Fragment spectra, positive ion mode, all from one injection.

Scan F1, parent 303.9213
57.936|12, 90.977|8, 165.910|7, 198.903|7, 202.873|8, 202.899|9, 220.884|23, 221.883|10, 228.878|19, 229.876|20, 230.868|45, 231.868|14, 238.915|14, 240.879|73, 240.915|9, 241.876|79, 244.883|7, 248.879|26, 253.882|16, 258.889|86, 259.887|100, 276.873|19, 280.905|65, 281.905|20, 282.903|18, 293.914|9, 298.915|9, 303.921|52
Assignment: Likely inorganic or metal-containing ion. Retention time: 0.2 min.

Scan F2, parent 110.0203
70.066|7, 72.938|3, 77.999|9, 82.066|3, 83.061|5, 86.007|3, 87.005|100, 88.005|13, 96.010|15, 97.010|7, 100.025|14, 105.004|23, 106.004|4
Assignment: Reads as magnesium adduct ion (MgC2H4N3O+). Retention time: 0.1 min.

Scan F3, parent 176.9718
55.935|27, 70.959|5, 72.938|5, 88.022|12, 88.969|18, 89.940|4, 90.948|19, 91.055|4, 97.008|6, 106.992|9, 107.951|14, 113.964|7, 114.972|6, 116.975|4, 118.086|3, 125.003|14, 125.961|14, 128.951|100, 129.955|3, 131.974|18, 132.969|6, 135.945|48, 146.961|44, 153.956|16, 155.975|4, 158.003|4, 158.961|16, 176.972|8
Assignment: Likely inorganic or metal-containing ion. Retention time: 0.1 min.

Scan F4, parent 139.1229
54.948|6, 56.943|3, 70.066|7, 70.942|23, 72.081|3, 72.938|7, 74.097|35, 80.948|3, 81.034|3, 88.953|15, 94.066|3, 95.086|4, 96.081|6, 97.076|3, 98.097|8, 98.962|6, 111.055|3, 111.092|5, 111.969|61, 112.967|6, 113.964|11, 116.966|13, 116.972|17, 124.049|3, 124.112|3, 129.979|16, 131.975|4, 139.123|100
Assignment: Best ion formula, uncertain: C8H15N2+. This spectrum alone may not be enough to confirm it. Some main peaks are unassigned, so the spectrum may be mixed. Retention time: 0.1 min.

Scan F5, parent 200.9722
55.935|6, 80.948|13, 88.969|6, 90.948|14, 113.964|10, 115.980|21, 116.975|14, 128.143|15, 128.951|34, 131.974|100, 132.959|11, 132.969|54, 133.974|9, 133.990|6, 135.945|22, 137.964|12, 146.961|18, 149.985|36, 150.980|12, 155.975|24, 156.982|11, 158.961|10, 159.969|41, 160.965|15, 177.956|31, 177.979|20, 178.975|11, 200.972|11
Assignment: Reads as iron adduct ion (FeC5H7NO4+). Retention time: 0.3 min.

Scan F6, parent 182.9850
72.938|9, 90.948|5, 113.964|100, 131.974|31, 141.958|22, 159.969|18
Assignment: Likely inorganic or metal-containing ion. Retention time: 0.1 min.

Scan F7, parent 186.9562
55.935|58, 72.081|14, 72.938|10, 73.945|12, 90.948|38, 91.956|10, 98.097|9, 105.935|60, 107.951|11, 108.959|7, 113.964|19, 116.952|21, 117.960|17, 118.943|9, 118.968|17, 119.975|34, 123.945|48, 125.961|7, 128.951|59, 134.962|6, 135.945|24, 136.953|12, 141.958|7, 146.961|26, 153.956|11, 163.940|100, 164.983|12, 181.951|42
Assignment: Likely inorganic or metal-containing ion. Retention time: 0.1 min.

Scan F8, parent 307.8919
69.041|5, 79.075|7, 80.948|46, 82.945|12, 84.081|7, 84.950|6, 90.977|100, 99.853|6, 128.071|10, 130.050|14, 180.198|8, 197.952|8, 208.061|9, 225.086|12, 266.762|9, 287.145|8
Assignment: Small ions: 84.081 C5H10N+. Retention time: 0.2 min.

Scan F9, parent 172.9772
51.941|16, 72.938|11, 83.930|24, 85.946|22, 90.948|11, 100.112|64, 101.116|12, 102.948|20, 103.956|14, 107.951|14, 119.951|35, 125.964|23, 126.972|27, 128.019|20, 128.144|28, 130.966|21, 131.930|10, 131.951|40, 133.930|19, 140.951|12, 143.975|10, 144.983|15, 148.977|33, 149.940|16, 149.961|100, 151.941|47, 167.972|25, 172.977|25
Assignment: Likely inorganic or metal-containing ion. Retention time: 0.2 min.

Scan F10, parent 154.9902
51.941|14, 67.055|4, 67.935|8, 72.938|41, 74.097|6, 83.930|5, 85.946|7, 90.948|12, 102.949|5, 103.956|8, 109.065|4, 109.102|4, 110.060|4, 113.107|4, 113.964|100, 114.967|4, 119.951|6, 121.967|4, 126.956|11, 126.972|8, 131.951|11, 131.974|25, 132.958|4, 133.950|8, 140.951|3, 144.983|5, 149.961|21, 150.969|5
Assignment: Likely inorganic or metal-containing ion. Retention time: 0.1 min.

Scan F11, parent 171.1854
72.045|5, 72.081|8 [C4H10N+ loss of C6H13N], 86.097|5 [C5H12N+ loss of C5H11N], 88.953|3, 89.071|7, 89.940|9, 90.904|3, 100.112|100 [C6H14N+ loss of C4H9N], 101.116|5, 107.951|12, 113.107|6 [C6H13N2+ loss of C4H10], 125.961|12, 128.143|10 [C8H18N+ loss of C2H5N], 130.966|40, 131.930|5, 142.146|21, 148.977|46, 149.940|10, 149.961|7, 171.185|9 [C10H23N2+ precursor]
Assignment: C10H23N2+; most likely C10H22N2 as [M+H]+. No structure assigned. Retention time: 0.1 min.

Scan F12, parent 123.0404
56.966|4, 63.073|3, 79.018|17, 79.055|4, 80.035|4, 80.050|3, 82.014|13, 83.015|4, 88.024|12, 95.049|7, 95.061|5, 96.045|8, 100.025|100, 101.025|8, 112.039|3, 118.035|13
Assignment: Reads as magnesium adduct ion (MgC4H7N2O+). Retention time: 0.2 min.

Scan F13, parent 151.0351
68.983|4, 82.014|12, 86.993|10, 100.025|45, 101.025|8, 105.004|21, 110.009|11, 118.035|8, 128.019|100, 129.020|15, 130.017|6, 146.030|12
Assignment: Reads as magnesium adduct ion (MgC5H7N2O2+). Retention time: 0.3 min.

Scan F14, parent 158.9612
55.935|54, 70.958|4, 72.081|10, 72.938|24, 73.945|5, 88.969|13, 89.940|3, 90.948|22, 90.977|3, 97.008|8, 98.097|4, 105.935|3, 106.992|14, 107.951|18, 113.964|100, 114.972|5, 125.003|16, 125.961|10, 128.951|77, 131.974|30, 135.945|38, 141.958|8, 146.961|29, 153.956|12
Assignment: Likely inorganic or metal-containing ion. Retention time: 0.1 min.

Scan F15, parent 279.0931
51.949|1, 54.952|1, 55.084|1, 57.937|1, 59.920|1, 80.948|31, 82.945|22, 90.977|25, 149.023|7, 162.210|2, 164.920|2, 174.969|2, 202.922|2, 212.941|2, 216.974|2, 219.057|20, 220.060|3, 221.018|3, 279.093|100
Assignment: Composition C18H16OP+; not identified further. A better scan would help confirm this. Retention time: 0.2 min.

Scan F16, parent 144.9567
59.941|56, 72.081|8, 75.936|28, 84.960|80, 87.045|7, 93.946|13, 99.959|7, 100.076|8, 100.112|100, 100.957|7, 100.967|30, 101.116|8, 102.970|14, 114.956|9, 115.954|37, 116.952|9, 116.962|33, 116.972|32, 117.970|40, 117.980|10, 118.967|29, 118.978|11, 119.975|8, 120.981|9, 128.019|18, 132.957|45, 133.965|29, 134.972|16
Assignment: Likely inorganic or metal-containing ion. Retention time: 0.2 min.

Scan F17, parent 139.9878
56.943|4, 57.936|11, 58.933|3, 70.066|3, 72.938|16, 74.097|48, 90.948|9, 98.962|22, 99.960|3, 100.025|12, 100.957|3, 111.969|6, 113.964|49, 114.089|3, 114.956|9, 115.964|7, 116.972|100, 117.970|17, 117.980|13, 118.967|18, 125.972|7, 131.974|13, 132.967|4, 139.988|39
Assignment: Likely inorganic or metal-containing ion. Retention time: 0.2 min.

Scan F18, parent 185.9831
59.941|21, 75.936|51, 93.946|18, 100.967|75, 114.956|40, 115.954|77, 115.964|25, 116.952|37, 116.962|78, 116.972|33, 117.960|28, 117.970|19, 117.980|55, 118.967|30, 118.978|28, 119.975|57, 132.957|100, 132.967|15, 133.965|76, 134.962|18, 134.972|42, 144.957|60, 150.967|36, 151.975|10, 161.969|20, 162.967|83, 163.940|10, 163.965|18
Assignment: Likely inorganic or metal-containing ion. Retention time: 0.2 min.

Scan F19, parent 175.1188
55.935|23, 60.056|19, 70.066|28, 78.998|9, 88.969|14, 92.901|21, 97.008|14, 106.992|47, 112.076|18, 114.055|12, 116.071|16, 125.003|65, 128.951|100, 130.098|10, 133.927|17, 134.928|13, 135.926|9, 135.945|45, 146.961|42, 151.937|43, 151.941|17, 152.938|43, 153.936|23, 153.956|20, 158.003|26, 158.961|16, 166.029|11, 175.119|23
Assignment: Best ion formula, uncertain: C6H15N4O2+. Some main peaks are unassigned, so the spectrum may be mixed. Retention time: 0.2 min.

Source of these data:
Instrument: Q Exactive
Study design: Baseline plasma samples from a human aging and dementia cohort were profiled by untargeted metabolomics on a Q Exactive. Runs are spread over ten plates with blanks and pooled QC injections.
Run type: blank
Project: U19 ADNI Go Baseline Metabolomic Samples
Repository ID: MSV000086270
